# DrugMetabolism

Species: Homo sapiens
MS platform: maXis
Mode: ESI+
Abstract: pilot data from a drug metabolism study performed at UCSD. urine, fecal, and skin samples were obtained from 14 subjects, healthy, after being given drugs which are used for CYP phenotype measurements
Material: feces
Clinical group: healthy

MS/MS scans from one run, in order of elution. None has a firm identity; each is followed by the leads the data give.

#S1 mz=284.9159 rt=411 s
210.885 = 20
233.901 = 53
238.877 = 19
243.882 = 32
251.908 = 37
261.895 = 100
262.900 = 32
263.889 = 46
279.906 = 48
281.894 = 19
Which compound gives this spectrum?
Likely inorganic or metal-containing ion.

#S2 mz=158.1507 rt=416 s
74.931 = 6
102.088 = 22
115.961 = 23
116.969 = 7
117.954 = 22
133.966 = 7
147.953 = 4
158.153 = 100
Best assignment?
Likely inorganic or metal-containing ion. A better scan would help confirm this.

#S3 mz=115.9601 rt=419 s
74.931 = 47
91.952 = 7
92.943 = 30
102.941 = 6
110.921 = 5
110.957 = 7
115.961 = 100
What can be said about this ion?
Likely inorganic or metal-containing ion.

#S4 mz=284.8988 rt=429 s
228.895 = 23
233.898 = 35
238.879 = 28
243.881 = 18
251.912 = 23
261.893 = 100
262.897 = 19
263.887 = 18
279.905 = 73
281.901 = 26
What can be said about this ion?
Likely inorganic or metal-containing ion.

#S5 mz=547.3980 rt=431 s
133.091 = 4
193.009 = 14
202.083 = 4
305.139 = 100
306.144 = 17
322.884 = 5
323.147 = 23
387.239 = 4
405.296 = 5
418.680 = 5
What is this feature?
C33H55O6+; most likely C33H54O6 as [M+H]+. No structure assigned. Class: Benzene and substituted derivatives.
Possible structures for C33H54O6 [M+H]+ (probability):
  Tris(2-ethylhexyl)trimellitate, CCCCC(CC)COC(=O)c1ccc(C(=O)OCC(CC)CCCC)c(C(=O)OCC(CC)CCCC)c1: 30%
  trioctyl benzene-1,2,4-tricarboxylate, CCCCCCCCOC(=O)c1ccc(C(=O)OCCCCCCCC)c(C(=O)OCCCCCCCC)c1: 14%
  tris(6-methylheptyl) benzene-1,2,4-tricarboxylate, CC(C)CCCCCOC(=O)c1ccc(C(=O)OCCCCCC(C)C)c(C(=O)OCCCCCC(C)C)c1: 9%
  trioctan-2-yl benzene-1,2,4-tricarboxylate, CCCCCCC(C)OC(=O)c1ccc(C(=O)OC(C)CCCCCC)c(C(=O)OC(C)CCCCCC)c1: 4%
  other: 43%

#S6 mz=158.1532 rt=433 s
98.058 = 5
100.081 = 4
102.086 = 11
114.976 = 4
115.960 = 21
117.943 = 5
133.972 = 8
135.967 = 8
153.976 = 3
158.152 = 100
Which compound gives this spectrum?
Ion formula probably C9H20NO+. A better scan would help confirm this.

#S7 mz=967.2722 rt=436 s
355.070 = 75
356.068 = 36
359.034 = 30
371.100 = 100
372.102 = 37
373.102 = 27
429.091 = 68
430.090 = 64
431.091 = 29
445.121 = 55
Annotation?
Likely siloxane background ion.

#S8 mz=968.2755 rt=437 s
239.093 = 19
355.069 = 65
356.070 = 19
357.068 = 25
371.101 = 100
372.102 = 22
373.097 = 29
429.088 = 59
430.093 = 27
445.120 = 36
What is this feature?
Likely siloxane background ion.

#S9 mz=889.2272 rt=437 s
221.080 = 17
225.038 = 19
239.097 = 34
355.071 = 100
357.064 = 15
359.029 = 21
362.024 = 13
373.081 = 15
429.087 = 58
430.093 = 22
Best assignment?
Likely siloxane background ion.

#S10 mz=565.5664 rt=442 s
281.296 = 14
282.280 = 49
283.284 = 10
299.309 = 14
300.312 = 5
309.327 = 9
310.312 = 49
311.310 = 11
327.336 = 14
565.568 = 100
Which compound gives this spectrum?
Likely N-[2-(hexadecanoylamino)ethyl]octadecanamide, CCCCCCCCCCCCCCCCCC(=O)NCCNC(=O)CCCCCCCCCCCCCCC or a close isomer (C36H72N2O2, [M+H]+).
Possible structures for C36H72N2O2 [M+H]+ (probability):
  N-[2-(hexadecanoylamino)ethyl]octadecanamide, CCCCCCCCCCCCCCCCCC(=O)NCCNC(=O)CCCCCCCCCCCCCCC: 72%
  other: 28%

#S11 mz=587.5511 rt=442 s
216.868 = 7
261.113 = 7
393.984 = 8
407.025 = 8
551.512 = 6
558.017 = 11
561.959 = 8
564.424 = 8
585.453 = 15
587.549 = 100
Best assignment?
The ion is C36H72N2NaO2+. Another ion of the same compound would help confirm this.

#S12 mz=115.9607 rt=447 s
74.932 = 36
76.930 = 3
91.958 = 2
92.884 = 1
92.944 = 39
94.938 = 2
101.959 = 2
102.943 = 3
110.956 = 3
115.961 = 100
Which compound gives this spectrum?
Likely inorganic or metal-containing ion.

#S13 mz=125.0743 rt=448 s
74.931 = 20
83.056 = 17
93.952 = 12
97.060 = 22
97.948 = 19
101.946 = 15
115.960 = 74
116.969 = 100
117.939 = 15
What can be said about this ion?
Likely inorganic or metal-containing ion.

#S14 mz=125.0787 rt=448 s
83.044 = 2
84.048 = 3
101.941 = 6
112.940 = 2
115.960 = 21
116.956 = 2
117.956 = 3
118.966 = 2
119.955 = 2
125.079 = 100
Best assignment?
Likely inorganic or metal-containing ion. A better scan would help confirm this.

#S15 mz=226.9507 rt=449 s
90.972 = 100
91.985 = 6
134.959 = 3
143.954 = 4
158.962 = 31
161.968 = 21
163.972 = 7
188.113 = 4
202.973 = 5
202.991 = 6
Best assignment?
Reads as salt cluster ion (C3H3O6Na4+). A better scan would help confirm this.

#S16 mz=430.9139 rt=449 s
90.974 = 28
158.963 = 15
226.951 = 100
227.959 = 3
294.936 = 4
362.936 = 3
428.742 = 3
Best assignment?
Likely inorganic or metal-containing ion.

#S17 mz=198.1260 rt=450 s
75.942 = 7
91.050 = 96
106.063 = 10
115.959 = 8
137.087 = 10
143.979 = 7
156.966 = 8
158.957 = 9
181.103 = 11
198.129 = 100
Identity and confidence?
The ion is C14H16N+. A better scan would help confirm this.

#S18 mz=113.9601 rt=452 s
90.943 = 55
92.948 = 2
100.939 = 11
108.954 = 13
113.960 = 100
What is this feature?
Likely inorganic or metal-containing ion.

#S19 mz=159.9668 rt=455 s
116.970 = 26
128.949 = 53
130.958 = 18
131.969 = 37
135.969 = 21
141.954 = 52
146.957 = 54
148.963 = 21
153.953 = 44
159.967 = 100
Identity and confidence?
Likely inorganic or metal-containing ion. A better scan would help confirm this.

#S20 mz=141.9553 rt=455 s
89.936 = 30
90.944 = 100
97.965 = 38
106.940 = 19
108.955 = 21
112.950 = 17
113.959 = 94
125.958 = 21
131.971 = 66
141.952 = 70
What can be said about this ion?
Likely inorganic or metal-containing ion.
